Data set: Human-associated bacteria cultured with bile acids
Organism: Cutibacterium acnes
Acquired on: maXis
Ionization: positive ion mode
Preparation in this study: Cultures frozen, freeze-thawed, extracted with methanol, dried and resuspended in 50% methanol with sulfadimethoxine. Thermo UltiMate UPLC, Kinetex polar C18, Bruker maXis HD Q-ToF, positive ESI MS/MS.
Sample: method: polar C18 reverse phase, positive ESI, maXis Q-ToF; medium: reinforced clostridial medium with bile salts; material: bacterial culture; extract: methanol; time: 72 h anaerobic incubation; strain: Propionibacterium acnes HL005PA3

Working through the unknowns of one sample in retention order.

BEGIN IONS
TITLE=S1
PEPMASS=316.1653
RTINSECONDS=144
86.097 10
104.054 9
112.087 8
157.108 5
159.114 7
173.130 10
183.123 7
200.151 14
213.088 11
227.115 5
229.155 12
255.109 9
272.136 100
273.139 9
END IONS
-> Small ions: 157.108 C6H13N4O+, 86.097 C5H12N+.

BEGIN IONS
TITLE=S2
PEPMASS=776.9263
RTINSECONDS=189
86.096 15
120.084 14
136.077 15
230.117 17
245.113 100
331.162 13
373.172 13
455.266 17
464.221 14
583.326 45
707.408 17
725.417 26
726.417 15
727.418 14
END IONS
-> Small ions: 136.077 C8H10NO+, 86.096 C5H12N+. Possible markers: 86.096 (leucine or isoleucine immonium).

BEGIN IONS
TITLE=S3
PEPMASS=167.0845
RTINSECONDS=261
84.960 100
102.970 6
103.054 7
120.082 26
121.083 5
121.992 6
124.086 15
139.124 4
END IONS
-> Small ions: 103.054 C8H7+.

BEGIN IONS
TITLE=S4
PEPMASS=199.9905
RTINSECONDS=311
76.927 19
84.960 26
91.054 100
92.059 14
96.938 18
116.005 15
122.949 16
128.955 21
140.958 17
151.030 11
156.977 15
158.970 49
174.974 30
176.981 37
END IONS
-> Not annotated.

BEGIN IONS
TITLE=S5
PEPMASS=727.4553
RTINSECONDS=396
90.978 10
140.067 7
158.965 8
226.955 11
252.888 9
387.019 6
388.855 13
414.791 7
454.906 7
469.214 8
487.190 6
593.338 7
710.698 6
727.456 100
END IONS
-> Unknown.

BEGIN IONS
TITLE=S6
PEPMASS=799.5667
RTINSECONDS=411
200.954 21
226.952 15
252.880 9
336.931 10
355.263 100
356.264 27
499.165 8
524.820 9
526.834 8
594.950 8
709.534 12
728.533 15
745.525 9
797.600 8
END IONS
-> Tentative composition C48H79O9+. A better scan would help confirm this.
Candidates for C48H78O9 [M+H]+, with the chance of each: CC(CCC(=O)OC1CCC2(C)C(C1)CC(O)C1C2CC(O)C2(C)C(C(C)CCC(=O)O)CCC12)C1CCC2C3C(O)CC4CC(O)CCC4(C)C3CC(O)C12C (14%); none of these (86%)
Annotated peaks: 745.525: C44H73O9+ loss of C4H6; 355.263: C24H35O2+
